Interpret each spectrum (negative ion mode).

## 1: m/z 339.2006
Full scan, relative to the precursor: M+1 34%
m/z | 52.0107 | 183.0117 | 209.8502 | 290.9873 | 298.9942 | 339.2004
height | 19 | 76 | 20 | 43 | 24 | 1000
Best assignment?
Ion formula probably C19H31O3S-. A better scan would help confirm this. Retention time: 6.5 min.

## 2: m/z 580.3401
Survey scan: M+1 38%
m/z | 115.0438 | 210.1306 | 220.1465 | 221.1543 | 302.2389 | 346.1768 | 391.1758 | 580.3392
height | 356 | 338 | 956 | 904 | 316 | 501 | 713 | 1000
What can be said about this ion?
Ion formula probably C33H46N3O6-. Estimated probability 0.55. Retention time: 6.6 min.
Peak assignments: 115.0438 C8H5N-•; 210.1306 C15H16N-; 220.1465 C12H18N3O-; 221.1543 C12H19N3O-•; 302.2389 C19H30N2O-•; 391.1758 C19H25N3O6-•; 580.3392 precursor

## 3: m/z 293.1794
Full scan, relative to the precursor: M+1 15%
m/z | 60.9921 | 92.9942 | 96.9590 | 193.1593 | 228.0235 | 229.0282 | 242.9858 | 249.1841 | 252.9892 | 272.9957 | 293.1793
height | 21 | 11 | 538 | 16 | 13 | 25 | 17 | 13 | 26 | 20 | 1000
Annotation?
Likely formula C14H30O4S ([M-H]-, ion C14H29O4S-). Retention time: 6.7 min.

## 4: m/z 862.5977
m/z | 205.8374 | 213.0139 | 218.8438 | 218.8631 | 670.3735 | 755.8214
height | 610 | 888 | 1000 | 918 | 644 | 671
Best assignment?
Ion formula probably C49H85NO9P-. The spectrum may be mixed. Retention time: 6.7 min.

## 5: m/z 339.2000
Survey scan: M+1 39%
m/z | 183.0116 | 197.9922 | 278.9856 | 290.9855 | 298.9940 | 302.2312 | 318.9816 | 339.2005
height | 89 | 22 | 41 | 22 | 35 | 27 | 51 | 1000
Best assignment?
Likely formula C19H32O3S ([M-H]-, ion C19H31O3S-). Retention time: 6.7 min.

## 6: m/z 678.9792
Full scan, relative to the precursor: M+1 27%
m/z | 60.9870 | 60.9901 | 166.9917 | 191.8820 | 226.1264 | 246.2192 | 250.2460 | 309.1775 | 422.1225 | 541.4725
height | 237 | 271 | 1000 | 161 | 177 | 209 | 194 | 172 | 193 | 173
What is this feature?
Likely inorganic or metal-containing ion. A better scan would help confirm this. Estimated probability 0.78. Retention time: 6.8 min.

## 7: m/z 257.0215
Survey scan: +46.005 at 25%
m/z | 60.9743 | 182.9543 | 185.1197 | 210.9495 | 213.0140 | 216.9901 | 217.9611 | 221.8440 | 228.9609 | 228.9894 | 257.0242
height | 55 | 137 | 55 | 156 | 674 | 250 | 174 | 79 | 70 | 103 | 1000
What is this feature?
Probably not a sample metabolite as such: nickel adduct ion, NiC6H16N2O3Cl-. Estimated probability 0.73. Retention time: 6.9 min.

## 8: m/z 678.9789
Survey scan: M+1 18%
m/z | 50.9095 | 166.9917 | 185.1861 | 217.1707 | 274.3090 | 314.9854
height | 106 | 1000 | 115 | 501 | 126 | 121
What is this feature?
Likely inorganic or metal-containing ion. A better scan would help confirm this. Estimated probability 0.78. Retention time: 7.0 min.

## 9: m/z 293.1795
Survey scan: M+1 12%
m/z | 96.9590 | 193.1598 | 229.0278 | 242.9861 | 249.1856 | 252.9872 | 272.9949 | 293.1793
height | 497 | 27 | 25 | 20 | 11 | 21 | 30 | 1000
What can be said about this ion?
Likely formula C14H30O4S ([M-H]-, ion C14H29O4S-). Retention time: 7.0 min.

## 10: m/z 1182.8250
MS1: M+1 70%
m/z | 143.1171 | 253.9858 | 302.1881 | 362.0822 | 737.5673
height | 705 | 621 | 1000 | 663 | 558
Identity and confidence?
Ion formula probably C62H108N11O11-. Another ion of the same compound would help confirm this. Estimated probability 0.73. Retention time: 7.1 min.
Peak assignments: 302.1881 C17H24N3O2-

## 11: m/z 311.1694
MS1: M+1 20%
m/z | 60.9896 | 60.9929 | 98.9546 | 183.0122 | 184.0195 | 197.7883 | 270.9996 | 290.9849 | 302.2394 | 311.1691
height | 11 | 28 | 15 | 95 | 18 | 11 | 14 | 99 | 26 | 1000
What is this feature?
Likely formula C17H28O3S ([M-H]-, ion C17H27O3S-). Retention time: 7.1 min.

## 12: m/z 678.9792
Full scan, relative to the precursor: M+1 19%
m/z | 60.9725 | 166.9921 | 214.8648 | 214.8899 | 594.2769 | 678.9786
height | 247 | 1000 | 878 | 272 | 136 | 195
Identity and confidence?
Likely inorganic or metal-containing ion. A better scan would help confirm this. Estimated probability 0.78. Retention time: 7.2 min.

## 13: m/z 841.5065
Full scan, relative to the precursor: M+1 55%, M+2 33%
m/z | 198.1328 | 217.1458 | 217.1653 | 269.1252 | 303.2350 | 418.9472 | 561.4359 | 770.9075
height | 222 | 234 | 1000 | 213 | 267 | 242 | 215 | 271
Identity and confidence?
Ion formula C48H74O10P-; adduct and structure open. A better scan would help confirm this. Much of the strong signal is not assigned to this ion. Retention time: 7.2 min.

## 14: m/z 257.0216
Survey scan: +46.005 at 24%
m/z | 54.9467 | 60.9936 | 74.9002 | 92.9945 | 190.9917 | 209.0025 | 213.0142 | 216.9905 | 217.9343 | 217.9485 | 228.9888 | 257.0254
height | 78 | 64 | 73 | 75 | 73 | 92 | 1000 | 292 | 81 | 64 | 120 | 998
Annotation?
Probably not a sample metabolite as such: nickel adduct ion, NiC6H16N2O3Cl-. A better scan would help confirm this. Estimated probability 0.71. Retention time: 7.3 min.

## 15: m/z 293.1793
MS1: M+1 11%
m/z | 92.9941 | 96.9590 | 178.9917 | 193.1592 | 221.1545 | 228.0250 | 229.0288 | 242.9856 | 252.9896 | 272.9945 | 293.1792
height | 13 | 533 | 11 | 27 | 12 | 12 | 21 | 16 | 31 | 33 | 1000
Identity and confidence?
Likely formula C14H30O4S ([M-H]-, ion C14H29O4S-). Retention time: 7.4 min.

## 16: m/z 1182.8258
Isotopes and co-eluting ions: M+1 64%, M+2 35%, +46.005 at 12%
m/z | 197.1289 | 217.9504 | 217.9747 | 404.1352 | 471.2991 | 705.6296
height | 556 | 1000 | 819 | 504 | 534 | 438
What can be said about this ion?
Ion formula probably C62H108N11O11-. Another ion of the same compound would help confirm this. Estimated probability 0.66. Retention time: 7.4 min.
Peak assignments: 197.1289 C8H15N5O-•

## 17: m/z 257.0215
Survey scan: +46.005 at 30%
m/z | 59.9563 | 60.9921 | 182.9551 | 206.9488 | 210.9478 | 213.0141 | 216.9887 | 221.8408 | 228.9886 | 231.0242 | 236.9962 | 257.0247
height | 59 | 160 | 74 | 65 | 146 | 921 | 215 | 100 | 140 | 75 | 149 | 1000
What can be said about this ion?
Probably not a sample metabolite as such: nickel adduct ion, NiC6H16N2O3Cl-. A better scan would help confirm this. Estimated probability 0.71. Retention time: 7.4 min.

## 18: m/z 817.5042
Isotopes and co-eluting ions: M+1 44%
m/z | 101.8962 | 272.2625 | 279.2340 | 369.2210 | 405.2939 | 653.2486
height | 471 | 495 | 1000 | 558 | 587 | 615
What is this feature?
Ion formula probably C46H74O10P-. Retention time: 7.5 min.
Peak assignments: 279.2340 C18H31O2-; 369.2210 C20H34O4P-

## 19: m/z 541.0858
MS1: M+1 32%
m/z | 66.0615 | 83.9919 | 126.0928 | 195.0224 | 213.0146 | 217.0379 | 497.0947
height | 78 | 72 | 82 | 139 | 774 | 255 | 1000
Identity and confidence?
Fragments with one fitting formula: 126.0928 C7H12NO-. Ranked ion formulas (unconfirmed): C30H16F3N2O3S- 0.24. Retention time: 7.5 min.

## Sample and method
Source: Mus musculus
Mass spectrometer: Thermo Q Exactive HF-X Orbitrap
Study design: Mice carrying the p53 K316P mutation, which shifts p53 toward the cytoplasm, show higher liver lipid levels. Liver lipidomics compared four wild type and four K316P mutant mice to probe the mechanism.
Genotype: wild type
Material: liver
Method: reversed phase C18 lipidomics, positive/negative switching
Strain: C57BL/6J
Extract: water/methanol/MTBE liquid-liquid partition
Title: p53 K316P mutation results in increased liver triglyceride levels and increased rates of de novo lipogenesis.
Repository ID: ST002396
